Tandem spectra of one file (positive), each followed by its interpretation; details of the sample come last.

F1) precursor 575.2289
mz=173.0469, i=3
mz=233.0774, i=2
mz=259.0835, i=4
mz=260.0933, i=2
mz=261.1069, i=27, label=C13H18NaO4+
mz=261.1419, i=5
mz=262.1160, i=4
mz=263.0925, i=3
mz=291.0855, i=2
mz=337.1031, i=100
mz=338.0489, i=3
mz=338.0984, i=21
mz=339.1062, i=4
mz=365.0896, i=6, label=C17H17O9+
mz=365.1342, i=23
mz=366.1455, i=6
mz=543.2970, i=2
mz=575.2339, i=2
Annotation?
Ion formula probably C31H36NaO9+. A better scan would help confirm this. Confidence 0.67. RT = 4.5 min

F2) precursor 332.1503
mz=95.0886, i=9
mz=105.0265, i=15
mz=136.0734, i=8
mz=137.0636, i=9
mz=148.9983, i=8
mz=149.0601, i=100, label=C9H9O2+
mz=150.0757, i=6, label=C5H12NO4+
mz=152.1179, i=7
mz=211.1322, i=7, label=C12H19O3+
mz=221.0609, i=7, label=C15H9O2+
mz=237.0399, i=7
mz=266.0296, i=7
mz=276.0281, i=9
mz=278.2153, i=8
mz=291.1797, i=7
mz=313.2337, i=8
mz=315.1360, i=6
mz=316.1337, i=7
Best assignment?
C18H22NO5+; most likely C18H18O5 as [M+NH4]+. No structure assigned. A better scan would help confirm this. Confidence 0.71. RT = 4.5 min.
Candidates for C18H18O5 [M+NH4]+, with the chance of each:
  32% Diethylene glycol dibenzoate, O=C(OCCOCCOC(=O)c1ccccc1)c1ccccc1
  68% not listed

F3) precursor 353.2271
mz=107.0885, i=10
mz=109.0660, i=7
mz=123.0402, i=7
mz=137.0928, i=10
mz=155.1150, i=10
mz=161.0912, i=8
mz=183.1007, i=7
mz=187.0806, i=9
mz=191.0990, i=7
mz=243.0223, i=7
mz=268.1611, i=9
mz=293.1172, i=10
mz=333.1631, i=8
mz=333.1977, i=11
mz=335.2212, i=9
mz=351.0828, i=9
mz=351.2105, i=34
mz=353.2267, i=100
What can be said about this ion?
Ion formula probably C18H34NaO5+. Another ion of the same compound would help confirm this. RT = 4.5 min

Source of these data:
Source given for the study: environmental samples
Acquired on: maXis
Sample: treatment: cadaver decomposition; method: reverse phase C18, positive ESI, maXis II; material: soil swab near human cadaver; setting: temperate forest facility
Title: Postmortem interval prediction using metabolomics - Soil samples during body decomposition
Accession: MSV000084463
